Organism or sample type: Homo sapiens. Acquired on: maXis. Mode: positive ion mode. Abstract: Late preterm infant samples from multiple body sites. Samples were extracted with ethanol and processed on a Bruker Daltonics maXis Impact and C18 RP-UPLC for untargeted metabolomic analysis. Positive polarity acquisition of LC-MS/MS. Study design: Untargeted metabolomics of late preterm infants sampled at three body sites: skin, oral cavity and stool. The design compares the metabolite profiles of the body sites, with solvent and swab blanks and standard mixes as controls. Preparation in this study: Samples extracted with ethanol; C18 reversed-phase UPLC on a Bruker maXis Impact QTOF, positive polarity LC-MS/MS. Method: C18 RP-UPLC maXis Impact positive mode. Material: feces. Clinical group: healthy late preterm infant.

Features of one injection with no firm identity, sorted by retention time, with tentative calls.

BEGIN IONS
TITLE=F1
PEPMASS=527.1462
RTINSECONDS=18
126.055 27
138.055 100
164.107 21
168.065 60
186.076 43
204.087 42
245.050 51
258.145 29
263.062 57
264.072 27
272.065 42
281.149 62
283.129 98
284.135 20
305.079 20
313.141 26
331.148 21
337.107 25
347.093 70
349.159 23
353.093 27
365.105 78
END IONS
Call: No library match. Formula: undetermined.

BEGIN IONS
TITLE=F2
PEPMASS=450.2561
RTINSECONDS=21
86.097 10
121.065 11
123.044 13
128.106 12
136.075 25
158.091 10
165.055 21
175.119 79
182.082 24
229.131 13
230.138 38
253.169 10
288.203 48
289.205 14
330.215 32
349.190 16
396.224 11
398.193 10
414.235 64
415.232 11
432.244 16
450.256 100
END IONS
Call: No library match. Formula: undetermined. Mass differences fit 2 H2O to 414.235, 3 H2O to 396.224, C6H10O5 to 288.203. By mass alone: 86.097 C5H12N+.

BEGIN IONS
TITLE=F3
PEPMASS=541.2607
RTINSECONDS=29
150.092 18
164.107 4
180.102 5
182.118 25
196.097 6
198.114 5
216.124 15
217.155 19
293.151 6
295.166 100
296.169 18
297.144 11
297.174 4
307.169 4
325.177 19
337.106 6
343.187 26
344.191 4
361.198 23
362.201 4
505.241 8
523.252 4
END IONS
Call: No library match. Formula: undetermined. Mass differences fit C6H12O6 to 361.198, C12H20O10 to 217.155.

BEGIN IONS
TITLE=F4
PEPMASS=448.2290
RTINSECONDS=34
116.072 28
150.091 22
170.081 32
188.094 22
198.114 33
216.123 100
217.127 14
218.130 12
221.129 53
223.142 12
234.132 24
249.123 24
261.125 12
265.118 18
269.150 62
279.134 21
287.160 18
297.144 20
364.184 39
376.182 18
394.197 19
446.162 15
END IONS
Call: C19H34N3O9+; most likely C19H33N3O9 as [M+H]+. No structure assigned. (p = 0.85).
Peak formulas, by exact mass: 287.160 C13H23N2O5+ | 269.150 C13H21N2O4+ | 221.129 C12H17N2O2+ | 216.123 C10H18NO4+ | 198.114 C10H16NO3+ | 188.094 C8H14NO4+ | 170.081 C8H12NO3+ | 150.091 C9H12NO+ | 116.072 C5H10NO2+
Chance of each structure for C19H33N3O9 [M+H]+: CC(NC(=O)C(NCC(=O)C(O)C(O)C(O)CO)C(C)C)C(=O)N1CCCC1C(=O)O (in silico) (18%) | other (82%)

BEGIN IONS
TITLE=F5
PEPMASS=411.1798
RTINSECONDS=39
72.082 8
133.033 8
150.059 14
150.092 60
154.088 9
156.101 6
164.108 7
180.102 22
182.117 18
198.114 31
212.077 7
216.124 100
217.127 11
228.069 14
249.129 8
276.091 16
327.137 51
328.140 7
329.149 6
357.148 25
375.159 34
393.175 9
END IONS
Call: C16H31N2O8S+; most likely C16H30N2O8S as [M+H]+. No structure assigned. Class: Carboxylic acids and derivatives. (p = 0.87).
Peak formulas, by exact mass: 393.175 C16H29N2O7S+ (H2O lost) | 375.159 C16H27N2O6S+ (2 H2O lost) | 357.148 C16H25N2O5S+ (3 H2O lost) | 276.091 C11H18NO5S+ | 249.129 C10H21N2O3S+ | 216.124 C10H18NO4+ | 198.114 C10H16NO3+ | 182.117 C10H16NO2+ | 180.102 C10H14NO2+ | 164.108 C10H14NO+ | 156.101 C8H14NO2+ | 154.088 C8H12NO2+ | 150.092 C9H12NO+ | 150.059 C5H12NO2S+ | 133.033 C5H9O2S+ | 72.082 C4H10N+
Chance of each structure for C16H30N2O8S [M+H]+: CSCCC(NC(=O)C(NCC(=O)C(O)C(O)C(O)CO)C(C)C)C(=O)O (in silico) (9%) | CSCCC(NC(=O)C(NCC1(O)OCC(O)C(O)C1O)C(C)C)C(=O)O (in silico) (4%) | other (87%)

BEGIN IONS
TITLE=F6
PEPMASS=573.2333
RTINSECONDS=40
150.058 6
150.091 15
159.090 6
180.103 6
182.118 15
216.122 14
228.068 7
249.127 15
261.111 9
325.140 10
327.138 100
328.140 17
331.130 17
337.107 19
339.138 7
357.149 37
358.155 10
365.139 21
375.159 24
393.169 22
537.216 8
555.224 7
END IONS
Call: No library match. Tentative formulas, best first: C31H33N4O7+ (score 0.11, explains 100%). Mass differences fit C6H12O6 to 393.169, C12H20O10 to 249.127.

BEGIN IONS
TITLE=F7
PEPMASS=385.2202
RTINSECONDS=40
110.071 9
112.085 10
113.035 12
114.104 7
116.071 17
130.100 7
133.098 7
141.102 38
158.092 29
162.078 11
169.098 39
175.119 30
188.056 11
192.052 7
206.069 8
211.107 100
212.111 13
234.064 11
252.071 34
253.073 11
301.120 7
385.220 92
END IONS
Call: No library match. Formula: undetermined. By mass alone: 116.071 C5H10NO2+.

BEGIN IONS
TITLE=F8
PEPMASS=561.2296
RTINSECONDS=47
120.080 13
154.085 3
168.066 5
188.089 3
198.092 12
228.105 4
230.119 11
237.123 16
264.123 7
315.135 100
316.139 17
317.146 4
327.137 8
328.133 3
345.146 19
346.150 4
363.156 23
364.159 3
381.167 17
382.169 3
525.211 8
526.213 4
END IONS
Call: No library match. Formula: undetermined. Mass differences fit C6H12O6 to 381.167, C12H20O10 to 237.123.

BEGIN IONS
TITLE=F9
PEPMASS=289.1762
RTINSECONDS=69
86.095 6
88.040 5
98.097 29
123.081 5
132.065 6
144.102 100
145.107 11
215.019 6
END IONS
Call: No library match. Tentative formulas, best first: C13H25N2O5+ (score 0.61, explains 81%). The first would be C13H24N2O5 as [M+H]+. Under C13H25N2O5+: fragment formulas: 144.102 C7H14NO2+, 132.065 C5H10NO3+, 123.081 C8H11O+, 98.097 C6H12N+, 88.040 C3H6NO2+, 86.095 C5H12N+.

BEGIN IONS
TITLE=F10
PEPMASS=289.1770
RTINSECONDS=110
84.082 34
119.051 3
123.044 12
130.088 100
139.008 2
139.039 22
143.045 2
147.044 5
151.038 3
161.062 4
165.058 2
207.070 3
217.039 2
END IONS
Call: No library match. Tentative formulas, best first: C13H25N2O5+ (score 0.55, explains 85%). The first would be C13H24N2O5 as [M+H]+. Under C13H25N2O5+: assigned ions: 147.044 C9H7O2+, 139.039 C7H7O3+, 130.088 C6H12NO2+, 123.044 C7H7O2+, 84.082 C5H10N+.

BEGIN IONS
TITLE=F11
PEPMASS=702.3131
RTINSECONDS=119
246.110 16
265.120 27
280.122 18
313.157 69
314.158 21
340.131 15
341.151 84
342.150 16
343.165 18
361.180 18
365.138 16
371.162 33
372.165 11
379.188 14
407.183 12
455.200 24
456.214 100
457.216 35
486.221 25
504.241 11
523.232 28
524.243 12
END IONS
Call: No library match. Tentative formulas, best first: C36H48NO13+ (score 0.46, explains 100%).

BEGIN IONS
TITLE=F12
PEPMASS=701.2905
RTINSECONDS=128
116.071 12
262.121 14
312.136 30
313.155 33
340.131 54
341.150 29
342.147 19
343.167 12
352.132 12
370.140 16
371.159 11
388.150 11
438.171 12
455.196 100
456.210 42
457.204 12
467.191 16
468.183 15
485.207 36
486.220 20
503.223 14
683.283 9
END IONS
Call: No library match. Tentative formulas, best first: C35H45N2O13+ (score 0.14, explains 100%). By mass alone: 116.071 C5H10NO2+.

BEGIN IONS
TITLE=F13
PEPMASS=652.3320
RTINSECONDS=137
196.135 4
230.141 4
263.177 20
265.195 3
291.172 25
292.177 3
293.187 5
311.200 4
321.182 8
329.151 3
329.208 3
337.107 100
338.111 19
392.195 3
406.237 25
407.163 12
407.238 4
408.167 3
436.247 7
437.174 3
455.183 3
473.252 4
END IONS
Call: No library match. Tentative formulas, best first: C33H50NO12+ (score 0.15, explains 97%).

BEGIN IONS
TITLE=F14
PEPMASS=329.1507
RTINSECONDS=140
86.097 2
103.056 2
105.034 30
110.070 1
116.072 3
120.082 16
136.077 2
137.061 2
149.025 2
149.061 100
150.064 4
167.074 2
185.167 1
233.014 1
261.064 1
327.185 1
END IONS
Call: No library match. Tentative formulas, best first: C18H21N2O4+ (score 0.66, explains 85%). The first would be C18H20N2O4 as [M+H]+. Under C18H21N2O4+: peaks explained: 149.061 C9H9O2+, 120.082 C8H10N+, 105.034 C7H5O+.

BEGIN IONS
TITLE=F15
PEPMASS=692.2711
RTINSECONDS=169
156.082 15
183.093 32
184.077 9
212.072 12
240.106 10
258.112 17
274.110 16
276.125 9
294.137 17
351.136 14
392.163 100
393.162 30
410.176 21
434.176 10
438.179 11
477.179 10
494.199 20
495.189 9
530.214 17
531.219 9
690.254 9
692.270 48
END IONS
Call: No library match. Tentative formulas, best first: C25H46N3O19+ (score 0.13, explains 100%).
